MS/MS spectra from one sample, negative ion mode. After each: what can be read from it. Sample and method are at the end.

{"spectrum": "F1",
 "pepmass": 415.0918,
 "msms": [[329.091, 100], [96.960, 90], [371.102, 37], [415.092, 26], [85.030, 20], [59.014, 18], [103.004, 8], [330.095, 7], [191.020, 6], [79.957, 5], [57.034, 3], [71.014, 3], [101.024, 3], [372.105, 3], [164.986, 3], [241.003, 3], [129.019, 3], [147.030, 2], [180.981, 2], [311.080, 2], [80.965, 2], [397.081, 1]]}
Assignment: Mass differences fit CO2 to 371.102, C3H2O3 to 329.091. By mass alone: 103.004 C3H3O4-, 85.030 C4H5O2-, 59.014 C2H3O2-. Candidate ion formulas, none certain: C14H23O12S- (score 0.26, explains 91%). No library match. Energy setting: 27.5.

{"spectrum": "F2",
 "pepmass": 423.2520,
 "msms": [[255.233, 100, "C16H31O2-"], [423.248, 13, "C20H40O7P- precursor"], [256.236, 10], [78.960, 10, "O3P-"], [167.012, 9, "C4H8O5P-"], [110.985, 8, "CH4O4P-"], [163.113, 4], [185.022, 3], [247.169, 2], [339.199, 2]]}
Assignment: Tentatively CCCCCCCCCCCCCCCC(=O)OCC(O)COP(=O)(O)OC or a related isomer (C20H41O7P, [M-H]-). Likely class: Glycerophospholipids. Confidence 0.56. Energy setting: 27.5.
Candidates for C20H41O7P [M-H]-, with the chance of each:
- 0.56 CCCCCCCCCCCCCCCC(=O)OCC(O)COP(=O)(O)OC
- 0.04 CCCCCCCCCCCCCCCC(=O)OC(CO)COP(=O)(O)OC (in silico)
- 0.04 (2-methoxy-3-phosphonooxypropyl) hexadecanoate, CCCCCCCCCCCCCCCC(=O)OCC(COP(=O)(O)O)OC
- 0.36 something else

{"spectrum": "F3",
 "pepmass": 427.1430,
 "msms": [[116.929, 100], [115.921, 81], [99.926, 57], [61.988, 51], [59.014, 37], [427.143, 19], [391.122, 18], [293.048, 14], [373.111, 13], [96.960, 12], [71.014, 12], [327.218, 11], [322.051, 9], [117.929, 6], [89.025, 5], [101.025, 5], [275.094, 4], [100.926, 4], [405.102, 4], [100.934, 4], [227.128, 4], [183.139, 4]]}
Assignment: Mass differences fit 2 H2O to 391.122, 3 H2O to 373.111. By mass alone: 71.014 C3H3O2-, 59.014 C2H3O2-. No formula scored well. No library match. Energy setting: 27.5.

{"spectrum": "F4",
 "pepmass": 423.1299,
 "msms": [[178.027, 100, "C9H6O4-•"], [71.014, 72, "C3H3O2-"], [134.038, 56, "C8H6O2-•"], [177.019, 33, "C9H5O4-"], [275.093, 33, "C15H15O5-"], [115.004, 20, "C4H3O4-"], [307.119, 19, "C16H19O6-"], [133.030, 17, "C8H5O2-"], [137.025, 13, "C7H5O3-"], [179.033, 11], [135.046, 9, "C8H7O2-"], [231.102, 8, "C14H15O3-"], [139.040, 5, "C7H7O3-"], [133.014, 4], [97.066, 3], [276.096, 3], [308.123, 2], [121.029, 2], [162.033, 2], [308.092, 2], [96.993, 1], [138.028, 1]]}
Assignment: C20H23O10-; most likely C20H24O10 as [M-H]-. No structure assigned. Confidence 0.86. Energy setting: 27.5.

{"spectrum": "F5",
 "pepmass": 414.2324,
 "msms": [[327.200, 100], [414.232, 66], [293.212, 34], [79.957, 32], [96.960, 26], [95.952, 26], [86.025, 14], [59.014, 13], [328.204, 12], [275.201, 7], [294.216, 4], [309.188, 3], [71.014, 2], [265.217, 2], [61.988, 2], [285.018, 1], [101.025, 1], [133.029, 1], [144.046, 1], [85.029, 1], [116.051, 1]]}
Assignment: Candidate ion formulas, none certain: C21H36NO5S- (score 0.80, explains 82%). Top candidate: [M-H]- of C21H37NO5S. If C21H36NO5S-: peaks explained: 327.200 C18H31O3S-, 293.212 C18H29O3-, 96.960 HO4S-, 86.025 C3H4NO2-, 59.014 C2H3O2-. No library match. Energy setting: 27.5.

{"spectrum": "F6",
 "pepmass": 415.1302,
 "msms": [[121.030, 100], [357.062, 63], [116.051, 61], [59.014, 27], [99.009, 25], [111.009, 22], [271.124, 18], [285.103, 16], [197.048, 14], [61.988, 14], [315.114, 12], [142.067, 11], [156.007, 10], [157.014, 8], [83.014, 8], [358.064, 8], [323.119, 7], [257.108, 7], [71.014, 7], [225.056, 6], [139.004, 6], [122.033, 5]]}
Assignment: By mass alone: 157.014 C6H5O5-, 142.067 C10H8N-, 116.051 C8H6N-, 111.009 C5H3O3-, 99.009 C4H3O3-, 83.014 C4H3O2-, 71.014 C3H3O2-, 59.014 C2H3O2-. No formula scored well. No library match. Energy setting: 27.5.

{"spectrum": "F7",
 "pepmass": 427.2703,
 "msms": [[59.014, 100, "C2H3O2-"], [69.355, 4], [69.351, 3], [98.206, 1], [60.017, 1]]}
Assignment: Composition C23H39O7-; not identified further. Confidence 0.98. Energy setting: 27.5.

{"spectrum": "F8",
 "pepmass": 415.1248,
 "msms": [[85.030, 100, "C4H5O2-"], [96.960, 63], [329.091, 61], [191.020, 35, "C6H7O7-"], [371.102, 22], [59.014, 18, "C2H3O2-"], [147.030, 14, "C5H7O5-"], [57.035, 12, "C3H5O-"], [129.020, 9, "C5H5O4-"], [209.030, 9, "C6H9O8-"], [103.004, 7, "C3H3O4-"], [71.014, 6, "C3H3O2-"], [330.094, 5], [111.009, 5, "C5H3O3-"], [79.957, 4], [83.014, 4], [101.025, 3], [72.993, 3], [55.019, 3], [84.022, 2], [372.105, 2], [75.009, 2]]}
Assignment: C18H23O11-; most likely C18H24O11 as [M-H]-. No structure assigned. Confidence 0.90. Energy setting: 27.5.

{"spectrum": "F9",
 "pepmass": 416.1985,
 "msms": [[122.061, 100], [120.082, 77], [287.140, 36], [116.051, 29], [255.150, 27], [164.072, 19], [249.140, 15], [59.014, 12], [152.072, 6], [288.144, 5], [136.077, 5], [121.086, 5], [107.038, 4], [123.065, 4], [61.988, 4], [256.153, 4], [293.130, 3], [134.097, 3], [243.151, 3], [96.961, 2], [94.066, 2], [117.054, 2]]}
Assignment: By mass alone: 152.072 C8H10NO2-, 122.061 C7H8NO-, 120.082 C8H10N-, 116.051 C8H6N-, 59.014 C2H3O2-. Candidate ion formulas, none certain: C25H26N3O3- (score 0.40, explains 86%). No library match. Energy setting: 27.5.

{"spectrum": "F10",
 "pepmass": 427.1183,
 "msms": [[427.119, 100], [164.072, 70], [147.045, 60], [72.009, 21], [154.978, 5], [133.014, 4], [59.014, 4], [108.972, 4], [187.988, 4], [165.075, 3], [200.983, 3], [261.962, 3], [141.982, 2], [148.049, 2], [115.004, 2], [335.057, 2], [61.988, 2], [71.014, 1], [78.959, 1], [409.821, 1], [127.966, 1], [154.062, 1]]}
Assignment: Candidate ion formulas, none certain: C18H23N2O8S- (score 0.77, explains 85%). Top candidate: [M-H]- of C18H24N2O8S. If C18H23N2O8S-: fragment formulas: 200.983 C2H5N2O7S-, 187.988 C2H6NO7S-, 164.072 C9H10NO2-, 147.045 C9H7O2-, 133.014 C4H5O5-, 72.009 C2H2NO2-, 59.014 C2H3O2-. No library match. Energy setting: 27.5.

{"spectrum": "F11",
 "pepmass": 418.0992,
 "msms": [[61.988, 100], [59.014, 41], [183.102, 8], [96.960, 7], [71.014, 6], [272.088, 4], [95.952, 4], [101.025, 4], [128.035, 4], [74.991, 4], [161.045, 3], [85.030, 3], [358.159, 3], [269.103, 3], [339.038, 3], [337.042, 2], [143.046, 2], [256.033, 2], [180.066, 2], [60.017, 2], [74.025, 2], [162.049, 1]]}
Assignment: By mass alone: 71.014 C3H3O2-, 59.014 C2H3O2-. No formula scored well. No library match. Energy setting: 27.5.

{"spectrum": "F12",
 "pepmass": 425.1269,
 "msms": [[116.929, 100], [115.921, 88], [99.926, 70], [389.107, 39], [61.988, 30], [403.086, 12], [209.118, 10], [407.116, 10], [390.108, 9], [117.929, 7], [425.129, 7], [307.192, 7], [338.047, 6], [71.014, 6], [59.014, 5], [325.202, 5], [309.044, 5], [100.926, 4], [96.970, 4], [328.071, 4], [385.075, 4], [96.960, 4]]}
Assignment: Mass differences fit 2 H2O to 389.107. By mass alone: 71.014 C3H3O2-. No formula scored well. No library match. Energy setting: 27.5.

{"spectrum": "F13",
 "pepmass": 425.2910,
 "msms": [[333.244, 100, "C21H33O3-"], [351.254, 17, "C21H35O4-"], [334.247, 15], [152.996, 5], [78.959, 3], [352.257, 3], [289.253, 2], [245.192, 1], [61.988, 1]]}
Assignment: Ion formula probably C24H41O6-. Confidence 0.74. Energy setting: 27.5.

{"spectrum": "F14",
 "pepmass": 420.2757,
 "msms": [[121.030, 100, "C7H5O2-"], [420.276, 55, "C24H38NO5- precursor"], [122.033, 4], [59.014, 4]]}
Assignment: Ion formula probably C24H38NO5-. Confidence 0.78. Energy setting: 27.5.

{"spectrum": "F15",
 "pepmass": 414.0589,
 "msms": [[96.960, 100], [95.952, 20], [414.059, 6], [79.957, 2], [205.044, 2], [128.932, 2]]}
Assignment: Likely inorganic or metal-containing ion. Confidence 0.65. Energy setting: 27.5.

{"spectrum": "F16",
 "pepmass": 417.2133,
 "msms": [[59.014, 100, "C2H3O2-"], [75.009, 52, "C2H3O3-"], [337.184, 34], [71.014, 32, "C3H3O2-"], [72.993, 29, "C2HO3-"], [101.024, 20, "C4H5O3-"], [118.066, 19], [121.030, 17, "C7H5O2-"], [85.030, 16, "C4H5O2-"], [337.686, 15], [256.134, 14], [73.030, 13, "C3H5O2-"], [89.025, 11, "C3H5O3-"], [331.213, 11, "C17H31O6-"], [57.976, 10], [137.061, 10, "C8H9O2-"], [113.024, 9, "C5H5O3-"], [96.960, 7], [116.983, 7, "C3HO5-"], [135.030, 7, "C4H7O5-"], [395.189, 7], [161.045, 6, "C6H9O5-"]]}
Assignment: Ion formula probably C20H33O9-. Confidence 0.64. Energy setting: 27.5.

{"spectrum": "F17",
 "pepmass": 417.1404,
 "msms": [[195.066, 100, "C10H11O4-"], [150.032, 49, "C8H6O3-•"], [165.056, 44, "C9H9O3-"], [59.014, 40, "C2H3O2-"], [96.960, 32], [95.952, 15], [74.991, 11], [152.012, 11, "C7H4O4-•"], [180.043, 8], [181.087, 6, "C10H13O3-"], [196.070, 6], [108.022, 5], [61.988, 4], [79.957, 4], [128.036, 3], [71.014, 3], [166.059, 3], [143.046, 2], [74.025, 2], [151.036, 2], [306.078, 2], [122.037, 2]]}
Assignment: Ion formula probably C18H25O11-. Confidence 0.83. Energy setting: 27.5.
Candidates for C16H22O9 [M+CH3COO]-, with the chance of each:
- 0.30 COc1cc(C(=O)CCO)ccc1OC1OC(CO)C(O)C(O)C1O
- 0.70 something else

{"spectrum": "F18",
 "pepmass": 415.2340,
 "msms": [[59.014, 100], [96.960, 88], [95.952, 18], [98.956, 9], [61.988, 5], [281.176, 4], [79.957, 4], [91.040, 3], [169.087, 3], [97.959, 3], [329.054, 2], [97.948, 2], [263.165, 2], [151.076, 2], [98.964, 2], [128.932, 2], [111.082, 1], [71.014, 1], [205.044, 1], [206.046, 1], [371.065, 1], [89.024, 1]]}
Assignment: Ion formula probably C21H35O8-. Much of the strong signal is not assigned to this ion. Energy setting: 27.5.

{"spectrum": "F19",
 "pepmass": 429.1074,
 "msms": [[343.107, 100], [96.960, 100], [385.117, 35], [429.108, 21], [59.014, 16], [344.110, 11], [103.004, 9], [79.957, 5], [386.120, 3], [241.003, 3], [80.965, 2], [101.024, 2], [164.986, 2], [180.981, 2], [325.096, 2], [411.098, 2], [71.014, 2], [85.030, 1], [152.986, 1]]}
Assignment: Mass differences fit CO2 to 385.117, C3H2O3 to 343.107. By mass alone: 103.004 C3H3O4-, 59.014 C2H3O2-. Candidate ion formulas, none certain: C15H25O12S- (score 0.37, explains 91%). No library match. Energy setting: 27.5.

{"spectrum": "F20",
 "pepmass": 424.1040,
 "msms": [[133.014, 100, "C4H5O5-"], [115.004, 46, "C4H3O4-"], [308.092, 41], [71.014, 23, "C3H3O2-"], [116.051, 22, "C8H6N-"], [135.046, 15, "C8H7O2-"], [264.103, 14, "C17H14NO2-"], [179.035, 13, "C9H7O4-"], [134.037, 10, "C8H6O2-•"], [308.123, 9], [147.046, 7, "C9H7O2-"], [309.097, 6], [248.072, 5, "C16H10NO2-"], [72.993, 3], [191.035, 3], [307.120, 2], [134.017, 2], [136.048, 2], [262.087, 2], [89.024, 2], [116.007, 2], [178.027, 2]]}
Assignment: Ion formula probably C22H18NO8-. Confidence 0.51. Energy setting: 27.5.

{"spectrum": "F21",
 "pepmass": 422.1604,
 "msms": [[306.077, 100, "C10H16N3O6S-"], [143.046, 53, "C5H7N2O3-"], [128.035, 38, "C5H6NO3-"], [272.089, 21, "C10H14N3O6-"], [74.025, 16, "C2H4NO2-"], [99.057, 14, "C4H7N2O-"], [254.078, 13, "C10H12N3O5-"], [160.007, 12, "C5H6NO3S-"], [179.047, 9, "C8H7N2O3-"], [307.080, 9], [288.066, 8, "C10H14N3O5S-"], [96.960, 8, "HO4S-"], [210.088, 7, "C9H12N3O3-"], [57.976, 7, "CNS-"], [133.015, 6, "C4H5O5-"], [306.042, 6, "C9H12N3O7S-"], [71.014, 6, "C3H3O2-"], [86.025, 6, "C3H4NO2-"], [177.034, 6], [115.004, 6, "C4H3O4-"], [177.020, 6, "C9H5O4-"], [58.030, 5, "C2H4NO-"]]}
Assignment: C16H28N3O8S-; most likely C16H29N3O8S as [M-H]-. No structure assigned. Confidence 0.89. Energy setting: 27.5.

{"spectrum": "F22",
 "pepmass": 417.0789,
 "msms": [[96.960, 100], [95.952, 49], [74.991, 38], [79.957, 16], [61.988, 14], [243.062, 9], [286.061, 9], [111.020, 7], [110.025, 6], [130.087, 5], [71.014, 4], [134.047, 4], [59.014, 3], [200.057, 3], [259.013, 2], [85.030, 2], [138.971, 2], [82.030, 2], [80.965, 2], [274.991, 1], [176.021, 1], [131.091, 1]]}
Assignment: By mass alone: 111.020 C4H3N2O2-, 110.025 C5H4NO2-. No formula scored well. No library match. Energy setting: 27.5.

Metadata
Source given for the study: Raphanus sativus
Mass spectrometer: Q Exactive
Data set: Reference metabolome of Raphanus sativus, several tissues, redundant spectra removed
